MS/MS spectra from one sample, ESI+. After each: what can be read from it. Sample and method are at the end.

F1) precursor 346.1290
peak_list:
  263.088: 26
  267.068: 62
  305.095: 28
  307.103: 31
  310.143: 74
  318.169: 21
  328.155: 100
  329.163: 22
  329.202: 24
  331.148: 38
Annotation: Tentative composition C18H20NO6+. This scan alone may not settle the call. Some main peaks are unassigned, so the spectrum may be mixed. Retention time: 4.3 min.

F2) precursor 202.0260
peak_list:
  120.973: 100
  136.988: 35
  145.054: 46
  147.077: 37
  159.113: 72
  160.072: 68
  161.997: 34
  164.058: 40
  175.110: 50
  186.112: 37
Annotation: Unknown. Retention time: 4.3 min.

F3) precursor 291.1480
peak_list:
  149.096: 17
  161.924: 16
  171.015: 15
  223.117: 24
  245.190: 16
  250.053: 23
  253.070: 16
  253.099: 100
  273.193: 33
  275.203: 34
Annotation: Unknown. Retention time: 4.8 min.

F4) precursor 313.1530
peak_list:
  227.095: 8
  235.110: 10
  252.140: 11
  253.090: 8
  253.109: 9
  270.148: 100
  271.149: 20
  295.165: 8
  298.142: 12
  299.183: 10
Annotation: Tentative composition C16H22N2NaO3+. Retention time: 4.8 min.

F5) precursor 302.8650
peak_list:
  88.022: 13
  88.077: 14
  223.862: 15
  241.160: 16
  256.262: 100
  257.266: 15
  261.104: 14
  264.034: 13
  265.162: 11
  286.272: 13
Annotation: Unknown. Retention time: 4.9 min.

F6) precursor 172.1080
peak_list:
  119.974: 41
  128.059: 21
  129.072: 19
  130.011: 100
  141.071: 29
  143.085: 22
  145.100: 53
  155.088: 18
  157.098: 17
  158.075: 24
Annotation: No annotation. Retention time: 5.1 min.

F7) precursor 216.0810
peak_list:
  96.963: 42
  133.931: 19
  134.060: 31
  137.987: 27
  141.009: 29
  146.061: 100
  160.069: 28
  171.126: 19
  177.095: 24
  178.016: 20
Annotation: Unknown. Retention time: 5.1 min.

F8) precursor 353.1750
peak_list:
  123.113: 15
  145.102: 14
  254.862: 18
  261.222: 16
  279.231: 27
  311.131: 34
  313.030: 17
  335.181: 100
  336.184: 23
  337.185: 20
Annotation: Unknown. Retention time: 5.1 min.

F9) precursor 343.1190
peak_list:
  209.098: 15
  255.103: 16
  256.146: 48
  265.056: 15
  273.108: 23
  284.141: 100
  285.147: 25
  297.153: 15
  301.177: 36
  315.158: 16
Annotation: Unknown. Retention time: 5.2 min.

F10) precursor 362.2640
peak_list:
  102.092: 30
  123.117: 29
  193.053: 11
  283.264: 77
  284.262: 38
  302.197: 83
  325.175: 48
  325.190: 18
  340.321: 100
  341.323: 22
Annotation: Low-mass fragments fit 123.117 C9H15+, 102.092 C5H12NO+. Retention time: 5.2 min.

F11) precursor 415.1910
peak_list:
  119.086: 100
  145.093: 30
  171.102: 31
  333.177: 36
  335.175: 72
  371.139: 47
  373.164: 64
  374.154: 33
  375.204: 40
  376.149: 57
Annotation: Low-mass fragments fit 171.102 C9H15O3+, 119.086 C9H11+. Retention time: 5.2 min.

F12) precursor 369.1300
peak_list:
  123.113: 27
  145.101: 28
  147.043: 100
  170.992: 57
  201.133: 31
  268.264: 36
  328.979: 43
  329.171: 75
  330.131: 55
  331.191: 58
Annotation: Low-mass fragments fit 145.101 C11H13+. Retention time: 5.3 min.

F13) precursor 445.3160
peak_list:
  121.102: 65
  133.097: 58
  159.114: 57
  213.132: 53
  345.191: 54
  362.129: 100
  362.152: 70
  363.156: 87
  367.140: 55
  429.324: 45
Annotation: Low-mass fragments fit 133.097 C5H13N2O2+. Retention time: 5.6 min.

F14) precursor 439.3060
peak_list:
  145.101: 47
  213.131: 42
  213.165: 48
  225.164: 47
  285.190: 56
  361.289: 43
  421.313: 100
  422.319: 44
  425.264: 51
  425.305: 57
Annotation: Low-mass fragments fit 145.101 C11H13+. Retention time: 5.6 min.

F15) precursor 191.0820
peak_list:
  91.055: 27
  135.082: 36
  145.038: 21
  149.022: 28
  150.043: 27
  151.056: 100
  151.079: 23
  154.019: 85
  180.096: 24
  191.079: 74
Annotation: Tentative composition C10H11N2O2+. Retention time: 5.6 min.

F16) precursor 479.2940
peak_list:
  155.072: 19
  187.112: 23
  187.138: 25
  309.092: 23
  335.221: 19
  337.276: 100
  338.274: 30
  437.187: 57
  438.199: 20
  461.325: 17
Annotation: Neutral losses: C2H8NO4P to 338.274. Retention time: 5.6 min.

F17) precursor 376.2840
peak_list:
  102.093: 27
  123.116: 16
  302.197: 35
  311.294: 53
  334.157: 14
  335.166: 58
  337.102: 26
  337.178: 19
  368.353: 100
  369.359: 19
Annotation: Not annotated. Retention time: 5.6 min.

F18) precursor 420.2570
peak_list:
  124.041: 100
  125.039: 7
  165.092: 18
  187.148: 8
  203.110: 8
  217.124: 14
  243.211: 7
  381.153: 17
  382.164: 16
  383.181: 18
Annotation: Low-mass fragments fit 165.092 C10H13O2+. Retention time: 5.7 min.

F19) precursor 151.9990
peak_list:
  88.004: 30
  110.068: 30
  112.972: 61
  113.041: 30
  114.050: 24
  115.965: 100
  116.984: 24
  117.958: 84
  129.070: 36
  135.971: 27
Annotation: No annotation. Retention time: 5.8 min.

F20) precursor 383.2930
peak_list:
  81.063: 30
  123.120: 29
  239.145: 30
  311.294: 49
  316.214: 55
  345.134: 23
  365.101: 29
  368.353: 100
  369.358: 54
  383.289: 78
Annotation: Unknown. Retention time: 5.9 min.

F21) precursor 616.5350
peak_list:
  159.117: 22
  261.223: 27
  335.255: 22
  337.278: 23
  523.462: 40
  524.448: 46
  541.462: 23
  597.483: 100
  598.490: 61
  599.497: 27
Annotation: Low-mass fragments fit 159.117 C12H15+. Retention time: 5.9 min.

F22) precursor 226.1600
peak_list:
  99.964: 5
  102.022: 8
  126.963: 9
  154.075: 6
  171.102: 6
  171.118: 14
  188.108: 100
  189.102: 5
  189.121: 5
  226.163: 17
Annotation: Low-mass fragments fit 171.118 C13H15+. Retention time: 6.0 min.

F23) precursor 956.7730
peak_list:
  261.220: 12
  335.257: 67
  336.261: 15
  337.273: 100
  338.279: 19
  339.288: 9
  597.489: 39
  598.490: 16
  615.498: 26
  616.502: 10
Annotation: Not annotated. Retention time: 6.0 min.

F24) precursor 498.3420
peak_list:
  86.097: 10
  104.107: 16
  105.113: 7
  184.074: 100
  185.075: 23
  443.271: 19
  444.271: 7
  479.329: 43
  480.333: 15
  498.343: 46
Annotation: Low-mass fragments fit 104.107 C5H14NO+, 86.097 C5H12N+. Retention time: 6.0 min.

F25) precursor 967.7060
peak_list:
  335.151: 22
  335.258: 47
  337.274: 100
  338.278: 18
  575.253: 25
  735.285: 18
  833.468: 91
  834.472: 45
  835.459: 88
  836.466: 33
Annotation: No annotation. Retention time: 6.1 min.

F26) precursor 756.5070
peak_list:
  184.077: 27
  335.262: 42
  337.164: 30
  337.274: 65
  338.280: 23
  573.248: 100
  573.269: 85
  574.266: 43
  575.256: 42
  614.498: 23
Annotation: No confident match or formula. Retention time: 6.1 min.

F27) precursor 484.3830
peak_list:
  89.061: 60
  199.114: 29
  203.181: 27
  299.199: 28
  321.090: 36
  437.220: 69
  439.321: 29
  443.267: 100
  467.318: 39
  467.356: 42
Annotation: Neutral losses: NH3 to 467.356. Low-mass fragments fit 89.061 C4H9O2+. Retention time: 6.1 min.

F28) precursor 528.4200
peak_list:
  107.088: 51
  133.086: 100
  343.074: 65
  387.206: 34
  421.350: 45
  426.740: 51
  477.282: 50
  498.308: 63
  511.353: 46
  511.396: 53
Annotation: Low-mass fragments fit 133.086 C6H13O3+. Retention time: 6.1 min.

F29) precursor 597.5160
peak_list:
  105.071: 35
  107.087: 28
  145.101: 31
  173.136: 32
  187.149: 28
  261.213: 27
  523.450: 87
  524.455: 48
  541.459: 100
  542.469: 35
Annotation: Tentative composition C42H65N2+. Retention time: 6.1 min.

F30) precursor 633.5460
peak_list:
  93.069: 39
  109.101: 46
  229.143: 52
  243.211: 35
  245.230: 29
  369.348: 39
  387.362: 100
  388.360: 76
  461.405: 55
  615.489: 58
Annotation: Tentative composition C40H73O5+. Retention time: 6.1 min.

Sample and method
Sample origin: Lecanicillium psalliotae
MS platform: Xevo TQ MS
Medium: brown rice
Strain: H35
Project: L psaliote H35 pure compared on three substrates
Keywords: Hyperparasite fungi
